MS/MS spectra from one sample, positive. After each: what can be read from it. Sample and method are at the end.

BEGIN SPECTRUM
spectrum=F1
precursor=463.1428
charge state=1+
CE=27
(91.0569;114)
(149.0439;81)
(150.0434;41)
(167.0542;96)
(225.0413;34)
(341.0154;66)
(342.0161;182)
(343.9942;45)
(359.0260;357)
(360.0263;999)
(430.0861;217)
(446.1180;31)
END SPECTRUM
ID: Reads as siloxane background ion. A better scan would help confirm this. RT = 5.3 min

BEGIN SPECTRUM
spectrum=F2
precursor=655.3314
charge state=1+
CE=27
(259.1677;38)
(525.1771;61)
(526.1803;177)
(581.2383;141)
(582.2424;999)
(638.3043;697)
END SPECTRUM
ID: Precursor loses NH3 to 638.3043. Formula candidates: C37H46F3N2O5+ 0.13; C37H48N2NaO7+ 0.13. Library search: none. RT = 5.3 min

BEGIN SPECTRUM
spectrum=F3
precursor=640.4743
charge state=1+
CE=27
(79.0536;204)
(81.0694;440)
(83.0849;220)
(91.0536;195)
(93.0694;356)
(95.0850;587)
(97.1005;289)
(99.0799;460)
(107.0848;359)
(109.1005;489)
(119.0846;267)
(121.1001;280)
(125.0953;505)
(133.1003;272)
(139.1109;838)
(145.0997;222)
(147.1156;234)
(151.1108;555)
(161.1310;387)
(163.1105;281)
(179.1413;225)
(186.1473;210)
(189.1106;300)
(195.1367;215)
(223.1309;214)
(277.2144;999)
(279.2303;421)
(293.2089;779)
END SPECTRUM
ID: Best ion formula, uncertain: C36H66NO8+. RT = 5.3 min.
Peak formulas, by exact mass: m/z 79.0536 C6H7+; m/z 81.0694 C6H9+; m/z 83.0849 C6H11+; m/z 91.0536 C7H7+; m/z 93.0694 C7H9+; m/z 95.0850 C7H11+; m/z 97.1005 C7H13+; m/z 99.0799 C6H11O+; m/z 107.0848 C8H11+; m/z 109.1005 C8H13+; m/z 119.0846 C9H11+; m/z 121.1001 C9H13+; m/z 125.0953 C8H13O+; m/z 133.1003 C10H13+; m/z 139.1109 C9H15O+; m/z 145.0997 C11H13+; m/z 147.1156 C11H15+; m/z 151.1108 C10H15O+; m/z 161.1310 C12H17+; m/z 163.1105 C11H15O+; m/z 179.1413 C12H19O+; m/z 186.1473 C10H20NO2+; m/z 189.1106 C9H17O4+; m/z 195.1367 C12H19O2+; m/z 223.1309 C13H19O3+; m/z 277.2144 C18H29O2+; m/z 279.2303 C18H31O2+; m/z 293.2089 C18H29O3+

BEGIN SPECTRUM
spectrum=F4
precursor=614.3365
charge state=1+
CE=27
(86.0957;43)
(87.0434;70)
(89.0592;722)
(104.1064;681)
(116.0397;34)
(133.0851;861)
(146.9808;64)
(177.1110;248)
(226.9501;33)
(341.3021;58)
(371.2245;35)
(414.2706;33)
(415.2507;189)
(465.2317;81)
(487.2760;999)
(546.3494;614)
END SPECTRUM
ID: By mass alone: 104.1064 C5H14NO+, 89.0592 C4H9O2+, 87.0434 C4H7O2+. Formula candidates: C27H52NO14+ 0.44. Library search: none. The spectrum may be mixed. RT = 5.3 min

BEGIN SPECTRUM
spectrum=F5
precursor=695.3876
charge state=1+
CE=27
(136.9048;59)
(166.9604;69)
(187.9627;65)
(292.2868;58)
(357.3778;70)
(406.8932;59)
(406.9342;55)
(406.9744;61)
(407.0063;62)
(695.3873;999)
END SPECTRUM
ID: Best ion formula, uncertain: C39H60KO8+. Another ion of the same compound would help confirm this. RT = 5.3 min

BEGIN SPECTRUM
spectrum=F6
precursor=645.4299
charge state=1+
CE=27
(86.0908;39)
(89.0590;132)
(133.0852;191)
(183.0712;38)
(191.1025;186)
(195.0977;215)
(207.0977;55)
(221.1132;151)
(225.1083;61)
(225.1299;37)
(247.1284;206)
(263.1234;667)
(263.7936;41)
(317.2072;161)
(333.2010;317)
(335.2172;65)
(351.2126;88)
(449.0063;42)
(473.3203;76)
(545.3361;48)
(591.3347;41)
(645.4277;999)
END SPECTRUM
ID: Best ion formula, uncertain: C36H62NaO8+. RT = 5.3 min.
Peak formulas, by exact mass: m/z 191.1025 C10H16NaO2+; m/z 195.0977 C9H16NaO3+; m/z 207.0977 C10H16NaO3+; m/z 221.1132 C11H18NaO3+; m/z 225.1083 C10H18NaO4+; m/z 247.1284 C13H20NaO3+; m/z 263.1234 C13H20NaO4+; m/z 333.2010 C18H30NaO4+; m/z 645.4277 C36H62NaO8+ (precursor)

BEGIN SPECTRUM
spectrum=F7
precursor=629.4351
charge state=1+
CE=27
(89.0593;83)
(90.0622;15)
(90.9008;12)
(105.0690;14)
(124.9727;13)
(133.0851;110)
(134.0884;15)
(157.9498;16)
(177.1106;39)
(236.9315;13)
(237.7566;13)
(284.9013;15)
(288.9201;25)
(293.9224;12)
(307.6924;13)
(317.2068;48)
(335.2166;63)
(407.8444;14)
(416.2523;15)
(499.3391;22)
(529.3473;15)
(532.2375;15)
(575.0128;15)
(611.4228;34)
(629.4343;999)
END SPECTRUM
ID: Best ion formula, uncertain: C36H62NaO7+. Another ion of the same compound would help confirm this. RT = 5.3 min.
Peak formulas, by exact mass: m/z 105.0690 C8H9+; m/z 335.2166 C18H32NaO4+; m/z 499.3391 C29H48NaO5+ (loss of C7H14O2); m/z 529.3473 C30H50NaO6+ (loss of C6H12O); m/z 611.4228 C36H60NaO6+ (loss of H2O); m/z 629.4343 C36H62NaO7+ (precursor)

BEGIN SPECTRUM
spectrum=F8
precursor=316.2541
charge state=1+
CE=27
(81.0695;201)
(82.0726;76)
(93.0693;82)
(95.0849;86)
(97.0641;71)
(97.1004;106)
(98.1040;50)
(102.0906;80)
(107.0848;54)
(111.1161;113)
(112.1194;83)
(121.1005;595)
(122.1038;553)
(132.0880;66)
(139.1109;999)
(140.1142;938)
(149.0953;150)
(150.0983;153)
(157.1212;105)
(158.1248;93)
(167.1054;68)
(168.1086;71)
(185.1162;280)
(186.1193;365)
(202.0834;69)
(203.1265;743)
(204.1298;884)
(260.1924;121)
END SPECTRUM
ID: [M+H]+ of C18H34O4; best candidate, uncertain: Dibutyl sebacate, CCCCOC(=O)CCCCCCCCC(=O)OCCCC. What was isolated is the M+1 isotope of that ion. RT = 5.3 min

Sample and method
Species: Helicoverpa armigera
Acquired on: Thermo Fusion Tribrid Orbitrap
Treatment: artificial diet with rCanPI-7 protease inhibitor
Time: early response (0.5-6 h)
Material: whole larvae
Medium: artificial diet
Method: positive mode
Run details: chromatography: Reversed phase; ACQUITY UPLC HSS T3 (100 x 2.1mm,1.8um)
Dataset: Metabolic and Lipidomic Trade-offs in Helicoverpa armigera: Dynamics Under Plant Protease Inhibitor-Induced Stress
